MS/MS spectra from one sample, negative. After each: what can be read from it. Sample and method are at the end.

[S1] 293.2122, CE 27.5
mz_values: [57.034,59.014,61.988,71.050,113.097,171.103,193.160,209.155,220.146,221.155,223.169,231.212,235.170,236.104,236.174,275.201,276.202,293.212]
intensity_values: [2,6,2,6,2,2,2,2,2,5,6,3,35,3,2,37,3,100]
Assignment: Composition C18H29O3-; not identified further.

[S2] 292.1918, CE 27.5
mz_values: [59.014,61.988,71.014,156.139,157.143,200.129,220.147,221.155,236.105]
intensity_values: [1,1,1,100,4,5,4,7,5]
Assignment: [M-H]- of C17H27NO3, probably Nonivamide, CCCCCCCCC(=O)NCc1ccc(O)c(OC)c1.
Possible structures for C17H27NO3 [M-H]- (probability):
- Nonivamide, CCCCCCCCC(=O)NCc1ccc(O)c(OC)c1, p=74%
- Nordihydrocapsaicin, COc1cc(CNC(=O)CCCCCC(C)C)ccc1O, p=16%
- not listed, p=10%
Annotated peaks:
- 156.139 C9H18NO- (piece *NC(=O)CCCCCCCC)
- 200.129 C10H18NO3- (C7H8 lost)
- 221.155 C14H21O2- (C3H5NO lost)

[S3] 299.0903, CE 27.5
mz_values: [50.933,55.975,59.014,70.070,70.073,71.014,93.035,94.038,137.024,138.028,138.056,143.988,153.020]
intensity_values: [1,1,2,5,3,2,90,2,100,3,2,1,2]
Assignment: Ranked ion formulas (unconfirmed): C10H20O8P-, score 0.62. Under C10H20O8P-: fragments: 137.024 C7H5O3-, 93.035 C6H5O-. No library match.

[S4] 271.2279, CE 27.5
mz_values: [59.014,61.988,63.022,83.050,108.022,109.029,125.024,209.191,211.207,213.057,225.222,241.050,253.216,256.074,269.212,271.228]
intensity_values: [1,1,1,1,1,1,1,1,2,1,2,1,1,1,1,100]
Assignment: Composition C16H31O3-; not identified further.

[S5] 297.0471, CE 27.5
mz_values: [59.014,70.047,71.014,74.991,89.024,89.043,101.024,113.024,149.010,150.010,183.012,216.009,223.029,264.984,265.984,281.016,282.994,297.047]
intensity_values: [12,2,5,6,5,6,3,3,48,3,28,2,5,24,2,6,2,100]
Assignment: Small ions: 101.024 C4H5O3-, 89.024 C3H5O3-, 71.014 C3H3O2-, 59.014 C2H3O2-. No formula scored well. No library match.

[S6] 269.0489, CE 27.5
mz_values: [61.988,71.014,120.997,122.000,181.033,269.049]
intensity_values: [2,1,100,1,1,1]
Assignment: Tentative composition C12H13O5S-.
Annotated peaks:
- 120.997 C3H5O3S-
- 269.049 precursor

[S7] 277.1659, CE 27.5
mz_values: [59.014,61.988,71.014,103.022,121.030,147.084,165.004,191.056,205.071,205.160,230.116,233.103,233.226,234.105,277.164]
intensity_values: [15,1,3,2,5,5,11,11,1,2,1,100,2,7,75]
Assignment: Ranked ion formulas (unconfirmed): C13H25O6-, score 0.81. The first would be C13H26O6 as [M-H]-. Under C13H25O6-: fragments: 233.103 C10H17O6-, 191.056 C7H11O6-, 121.030 C7H5O2-, 59.014 C2H3O2-. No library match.

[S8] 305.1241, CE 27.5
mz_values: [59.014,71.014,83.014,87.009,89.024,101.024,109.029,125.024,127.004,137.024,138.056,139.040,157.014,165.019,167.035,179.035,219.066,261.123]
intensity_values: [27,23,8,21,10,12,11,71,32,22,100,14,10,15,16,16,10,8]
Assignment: Tentative composition C13H21O8-.
Annotated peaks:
- 59.014 C2H3O2-
- 71.014 C3H3O2-
- 83.014 C4H3O2-
- 87.009 C3H3O3-
- 89.024 C3H5O3-
- 101.024 C4H5O3-
- 109.029 C6H5O2-
- 125.024 C6H5O3-
- 127.004 C5H3O4-
- 137.024 C7H5O3-
- 139.040 C7H7O3-
- 157.014 C6H5O5-
- 165.019 C8H5O4-
- 167.035 C8H7O4-

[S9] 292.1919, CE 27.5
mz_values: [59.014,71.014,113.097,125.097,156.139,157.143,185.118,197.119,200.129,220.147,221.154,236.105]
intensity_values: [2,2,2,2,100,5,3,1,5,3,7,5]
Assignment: [M-H]- of C17H27NO3, probably Nonivamide, CCCCCCCCC(=O)NCc1ccc(O)c(OC)c1.
Possible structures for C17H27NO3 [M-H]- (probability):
- Nonivamide, CCCCCCCCC(=O)NCc1ccc(O)c(OC)c1, p=74%
- Nordihydrocapsaicin, COc1cc(CNC(=O)CCCCCC(C)C)ccc1O, p=16%
- not listed, p=10%
Annotated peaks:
- 156.139 C9H18NO- (piece *NC(=O)CCCCCCCC)
- 200.129 C10H18NO3- (C7H8 lost)
- 221.154 C14H21O2- (C3H5NO lost)

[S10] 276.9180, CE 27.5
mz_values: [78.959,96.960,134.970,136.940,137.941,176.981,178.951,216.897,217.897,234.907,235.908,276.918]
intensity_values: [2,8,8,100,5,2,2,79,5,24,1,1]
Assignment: Reads as inorganic or metal-containing ion.

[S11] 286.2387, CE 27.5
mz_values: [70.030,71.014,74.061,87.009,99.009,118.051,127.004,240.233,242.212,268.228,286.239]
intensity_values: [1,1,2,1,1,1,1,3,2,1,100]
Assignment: Composition C16H32NO3-; not identified further. Likely class: Carboxylic acids and derivatives.
Annotated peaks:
- 70.030 C3H4NO-
- 71.014 C3H3O2-
- 74.061 C3H8NO-
- 87.009 C3H3O3-
- 99.009 C4H3O3-
- 118.051 C4H8NO3-
- 268.228 C16H30NO2- (H2O lost)
- 286.239 precursor

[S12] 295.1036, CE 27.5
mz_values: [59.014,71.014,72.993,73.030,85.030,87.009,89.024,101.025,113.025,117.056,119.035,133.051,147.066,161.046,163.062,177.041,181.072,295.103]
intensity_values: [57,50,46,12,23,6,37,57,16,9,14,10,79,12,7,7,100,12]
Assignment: Ion C11H19O9-, likely [M-H]- of C11H20O9; structure open.
Annotated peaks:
- 59.014 C2H3O2-
- 71.014 C3H3O2-
- 72.993 C2HO3-
- 73.030 C3H5O2-
- 85.030 C4H5O2-
- 87.009 C3H3O3-
- 89.024 C3H5O3-
- 101.025 C4H5O3-
- 113.025 C5H5O3-
- 117.056 C5H9O3-
- 119.035 C4H7O4-
- 133.051 C5H9O4-
- 147.066 C6H11O4-
- 161.046 C6H9O5-
- 163.062 C6H11O5-
- 177.041 C6H9O6-
- 181.072 C6H13O6-
- 295.103 precursor

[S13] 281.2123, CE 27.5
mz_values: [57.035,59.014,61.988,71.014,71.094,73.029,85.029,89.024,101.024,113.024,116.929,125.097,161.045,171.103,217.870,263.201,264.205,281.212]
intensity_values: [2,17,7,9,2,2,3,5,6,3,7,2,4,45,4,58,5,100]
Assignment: Composition C17H29O3-; not identified further.

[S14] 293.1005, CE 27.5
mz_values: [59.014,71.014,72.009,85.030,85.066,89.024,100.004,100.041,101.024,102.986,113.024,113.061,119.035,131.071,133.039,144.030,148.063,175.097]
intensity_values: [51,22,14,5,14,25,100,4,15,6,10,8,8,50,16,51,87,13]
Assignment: Tentative composition C11H13N6O4-.
Annotated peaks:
- 59.014 C2H3O2-
- 71.014 C3H3O2-
- 72.009 C2H2NO2-
- 85.030 C4H5O2-
- 85.066 C5H9O-
- 89.024 C3H5O3-
- 100.004 C3H2NO3-
- 100.041 C4H6NO2-
- 101.024 C4H5O3-
- 113.024 C5H5O3-
- 113.061 C6H9O2-
- 119.035 C4H7O4-
- 144.030 C5H6NO4-

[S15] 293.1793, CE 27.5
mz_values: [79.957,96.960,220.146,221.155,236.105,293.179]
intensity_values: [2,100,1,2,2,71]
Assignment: Tentatively Myristyl sulfate, CCCCCCCCCCCCCCOS(=O)(=O)O or a related isomer (C14H30O4S, [M-H]-).
Possible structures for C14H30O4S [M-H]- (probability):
- Myristyl sulfate, CCCCCCCCCCCCCCOS(=O)(=O)O, p=51%
- sodium-tetradecyl-sulfate, CCCCC(CC)CCC(CC(C)C)OS(=O)(=O)O, p=11%
- not listed, p=38%
Annotated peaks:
- 96.960 HO4S-
- 293.179 precursor

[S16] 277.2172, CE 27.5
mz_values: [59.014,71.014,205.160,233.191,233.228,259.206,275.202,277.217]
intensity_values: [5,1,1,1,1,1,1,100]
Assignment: Ion C18H29O2-, likely [M-H]- of C18H30O2; structure open.
Annotated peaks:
- 59.014 C2H3O2-
- 71.014 C3H3O2-
- 205.160 C14H21O- (C4H8O lost)
- 233.191 C16H25O- (C2H4O lost)
- 233.228 C17H29- (CO2 lost)
- 277.217 precursor

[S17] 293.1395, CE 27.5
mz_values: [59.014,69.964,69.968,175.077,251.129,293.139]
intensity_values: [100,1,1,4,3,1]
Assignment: Ion C16H21O5-, likely [M-H]- of C16H22O5; structure open.
Annotated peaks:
- 59.014 C2H3O2-
- 293.139 precursor

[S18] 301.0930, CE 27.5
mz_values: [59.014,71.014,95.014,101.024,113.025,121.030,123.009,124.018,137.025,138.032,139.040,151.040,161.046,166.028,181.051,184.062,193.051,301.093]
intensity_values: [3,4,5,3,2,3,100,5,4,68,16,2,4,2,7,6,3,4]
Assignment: Tentatively Tachioside, COc1cc(OC2OC(CO)C(O)C(O)C2O)ccc1O or a related isomer (C13H18O8, [M-H]-).
Possible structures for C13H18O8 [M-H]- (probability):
- Tachioside, COc1cc(OC2OC(CO)C(O)C(O)C2O)ccc1O, p=18%
- Methoxybenzenediol + O-Hex, COc1cc(O)ccc1OC1OC(CO)C(O)C(O)C1O, p=5%
- not listed, p=77%
Annotated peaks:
- 71.014 C3H3O2-
- 95.014 C5H3O2-
- 138.032 C7H6O3-•
- 139.040 C7H7O3-
- 181.051 C9H9O4-
- 301.093 precursor

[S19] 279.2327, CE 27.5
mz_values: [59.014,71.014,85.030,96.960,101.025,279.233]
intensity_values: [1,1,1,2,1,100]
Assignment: Composition C18H31O2-; not identified further.

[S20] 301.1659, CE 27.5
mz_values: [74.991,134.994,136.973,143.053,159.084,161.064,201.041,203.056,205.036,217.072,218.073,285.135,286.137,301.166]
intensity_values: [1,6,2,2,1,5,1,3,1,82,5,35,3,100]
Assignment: Ranked ion formulas (unconfirmed): C15H25O6-, score 0.85. The first would be C15H26O6 as [M-H]-. Under C15H25O6-: main product ions: 285.135 C14H21O6-, 217.072 C9H13O6-, 134.994 C3H3O6-. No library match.

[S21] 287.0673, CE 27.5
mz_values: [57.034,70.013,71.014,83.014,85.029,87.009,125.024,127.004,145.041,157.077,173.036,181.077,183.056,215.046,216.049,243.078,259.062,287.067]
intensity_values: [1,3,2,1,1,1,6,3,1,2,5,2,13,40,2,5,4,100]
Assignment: Tentative composition C14H11N2O5-.
Annotated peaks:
- 71.014 C3H3O2-
- 125.024 C6H5O3-
- 127.004 C5H3O4-
- 157.077 C10H9N2-
- 173.036 C9H5N2O2-
- 181.077 C12H9N2-
- 183.056 C11H7N2O-
- 215.046 C11H7N2O3- (C3H4O2 lost)
- 243.078 C13H11N2O3- (CO2 lost)
- 287.067 precursor

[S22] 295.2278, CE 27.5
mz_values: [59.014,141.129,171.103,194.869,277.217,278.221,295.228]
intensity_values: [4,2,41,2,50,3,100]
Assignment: Composition C18H31O3-; not identified further.

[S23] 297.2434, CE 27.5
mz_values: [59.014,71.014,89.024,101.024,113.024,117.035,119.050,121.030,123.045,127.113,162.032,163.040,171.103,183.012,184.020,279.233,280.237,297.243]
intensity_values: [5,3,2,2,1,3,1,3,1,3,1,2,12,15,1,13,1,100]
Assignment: Ion C18H33O3-, likely [M-H]- of C18H34O3; structure open.
Annotated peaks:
- 59.014 C2H3O2-
- 71.014 C3H3O2-
- 89.024 C3H5O3-
- 101.024 C4H5O3-
- 113.024 C5H5O3-
- 119.050 C8H7O-
- 123.045 C7H7O2-
- 127.113 C8H15O-
- 171.103 C9H15O3-
- 279.233 C18H31O2- (H2O lost)
- 297.243 precursor

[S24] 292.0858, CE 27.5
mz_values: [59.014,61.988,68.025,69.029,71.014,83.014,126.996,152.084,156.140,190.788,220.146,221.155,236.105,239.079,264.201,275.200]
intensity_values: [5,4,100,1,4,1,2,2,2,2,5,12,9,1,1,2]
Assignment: Small ions: 68.025 C2H2N3-, 59.014 C2H3O2-. Ranked ion formulas (unconfirmed): C14H15ClN3O2-, score 0.52. The first would be C14H16ClN3O2 as [M-H]-. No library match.

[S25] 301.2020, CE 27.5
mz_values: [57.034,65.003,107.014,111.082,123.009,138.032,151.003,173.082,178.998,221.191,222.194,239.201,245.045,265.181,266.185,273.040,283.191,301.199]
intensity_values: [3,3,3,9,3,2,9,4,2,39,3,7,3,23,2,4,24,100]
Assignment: Precursor loses H2O to 283.191, 2 H2O to 265.181. Small ions: 111.082 C7H11O-, 57.034 C3H5O-. No formula scored well. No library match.

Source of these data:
Study organism: Euonymus alatus
Mass spectrometer: Q Exactive
Data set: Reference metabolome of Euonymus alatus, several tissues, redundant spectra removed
